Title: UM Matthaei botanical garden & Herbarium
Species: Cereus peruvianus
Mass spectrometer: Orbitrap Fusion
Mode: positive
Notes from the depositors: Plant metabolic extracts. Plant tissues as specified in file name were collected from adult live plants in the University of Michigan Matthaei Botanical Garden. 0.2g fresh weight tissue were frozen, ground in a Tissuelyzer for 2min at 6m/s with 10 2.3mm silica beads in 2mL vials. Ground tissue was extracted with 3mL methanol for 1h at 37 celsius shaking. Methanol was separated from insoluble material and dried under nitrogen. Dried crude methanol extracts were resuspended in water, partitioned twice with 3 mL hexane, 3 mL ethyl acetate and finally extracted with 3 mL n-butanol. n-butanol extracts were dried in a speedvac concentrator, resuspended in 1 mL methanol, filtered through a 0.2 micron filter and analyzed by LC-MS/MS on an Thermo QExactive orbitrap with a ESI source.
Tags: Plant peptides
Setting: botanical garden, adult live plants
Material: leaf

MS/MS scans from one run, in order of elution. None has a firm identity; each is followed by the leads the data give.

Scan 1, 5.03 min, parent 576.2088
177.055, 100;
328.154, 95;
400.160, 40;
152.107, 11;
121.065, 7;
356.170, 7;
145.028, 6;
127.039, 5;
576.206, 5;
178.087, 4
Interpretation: Main product ions: 328.154 C19H22NO4+, 177.055 C10H9O3+. Ion C28H34NO12+, likely [M+H]+ of C28H33NO12; structure open. Class: Cinnamic acids and derivatives.

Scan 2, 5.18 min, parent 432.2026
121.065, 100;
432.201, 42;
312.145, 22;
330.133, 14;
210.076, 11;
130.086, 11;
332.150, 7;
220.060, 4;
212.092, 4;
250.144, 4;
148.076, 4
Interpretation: Ranked ion formulas (unconfirmed): C23H30NO7+ 0.57. Under C23H30NO7+: fragment formulas: 330.133 C18H20NO5+, 312.145 C15H22NO6+, 210.076 C10H12NO4+, 121.065 C8H9O+.

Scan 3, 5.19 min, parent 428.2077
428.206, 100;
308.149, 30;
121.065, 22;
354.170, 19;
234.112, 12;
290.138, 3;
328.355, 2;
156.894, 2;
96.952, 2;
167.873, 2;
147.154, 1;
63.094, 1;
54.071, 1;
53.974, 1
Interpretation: Tentative composition C24H30NO6+. This scan alone may not settle the call.

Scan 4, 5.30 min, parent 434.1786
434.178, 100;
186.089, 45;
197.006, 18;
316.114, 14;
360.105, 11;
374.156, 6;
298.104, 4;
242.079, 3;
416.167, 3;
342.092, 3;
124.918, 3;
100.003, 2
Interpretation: Main product ions: 360.105 C16H19NNaO7+, 197.006 C6H6NaO6+, 186.089 C10H13NNaO+. Tentative composition C20H29NNaO8+.
Candidates for C20H29NO8 [M+Na]+, with the chance of each: 46% CCOC(=O)c1[nH]c(COC(C)=O)c(CCCOC(C)=O)c1CCCOC(C)=O; 54% other

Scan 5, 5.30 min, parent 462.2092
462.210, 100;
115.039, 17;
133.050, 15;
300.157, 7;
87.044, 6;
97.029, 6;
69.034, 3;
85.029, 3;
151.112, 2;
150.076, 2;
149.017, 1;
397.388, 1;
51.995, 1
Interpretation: Ranked ion formulas (unconfirmed): C22H33NNaO8+ 0.39. Losses from the precursor: C6H10O5 to 300.157. Fragments with one fitting formula: 115.039 C5H7O3+, 97.029 C5H5O2+, 87.044 C4H7O2+, 85.029 C4H5O2+, 69.034 C4H5O+.

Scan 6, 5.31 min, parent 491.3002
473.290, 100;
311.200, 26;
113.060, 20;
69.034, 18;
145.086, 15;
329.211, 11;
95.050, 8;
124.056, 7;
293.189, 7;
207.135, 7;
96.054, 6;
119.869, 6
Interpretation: Assigned ions: 473.290 C28H41O6+, 329.211 C21H29O3+, 311.200 C21H27O2+, 145.086 C7H13O3+, 113.060 C6H9O2+, 69.034 C4H5O+. Ion C28H43O7+, likely [M+H]+ of C28H42O7; structure open. Class: Steroids and steroid derivatives.
Candidates, with the chance of each: 9% COC1CC(OC2CCC3(C)C(=CCC4C3C(=O)C3OC(C)C5CCC4(O)C35C)C2)OC(C)C1O as [M+H]+; 8% COC1CC(OC2CCC3(C)C(=CCC4C3CC(O)C3(C)C(O)(C(C)=O)CCC43O)C2)OC(C)C1O as [M+H-H2O]+; 6% COC1CC(OC2CCC3(C)C(=CCC4C3CCC3(C)C5C6COC43OC5CO6)C2)OC(C)C1O as [M+H]+; 77% other

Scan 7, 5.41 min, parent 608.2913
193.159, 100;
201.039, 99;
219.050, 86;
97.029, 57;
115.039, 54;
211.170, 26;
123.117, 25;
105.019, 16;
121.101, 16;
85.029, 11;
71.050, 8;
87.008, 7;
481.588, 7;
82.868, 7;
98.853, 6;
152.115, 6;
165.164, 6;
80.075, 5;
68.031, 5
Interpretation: Fragments: 219.050 C8H11O7+, 201.039 C8H9O6+, 193.159 C13H21O+. Tentative composition C27H46NO14+.

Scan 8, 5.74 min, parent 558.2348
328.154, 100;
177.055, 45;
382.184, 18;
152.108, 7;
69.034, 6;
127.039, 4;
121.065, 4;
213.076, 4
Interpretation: Ranked ion formulas (unconfirmed): C29H36NO10+ 0.52. Under C29H36NO10+: peaks explained: 328.154 C19H22NO4+, 177.055 C10H9O3+, 152.108 C9H14NO+.

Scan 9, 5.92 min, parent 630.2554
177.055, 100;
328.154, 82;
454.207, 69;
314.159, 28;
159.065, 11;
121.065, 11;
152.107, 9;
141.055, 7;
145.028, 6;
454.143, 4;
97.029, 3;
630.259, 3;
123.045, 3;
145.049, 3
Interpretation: Ranked ion formulas (unconfirmed): C32H40NO12+ 0.40. Fragments with one fitting formula: 141.055 C7H9O3+.

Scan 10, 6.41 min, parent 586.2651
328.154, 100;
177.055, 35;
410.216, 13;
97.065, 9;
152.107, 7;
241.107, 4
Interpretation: Ranked ion formulas (unconfirmed): C31H40NO10+ 0.70. Under C31H40NO10+: peaks explained: 410.216 C21H32NO7+, 328.154 C19H22NO4+, 241.107 C12H17O5+, 177.055 C10H9O3+, 152.107 C9H14NO+, 97.065 C6H9O+.
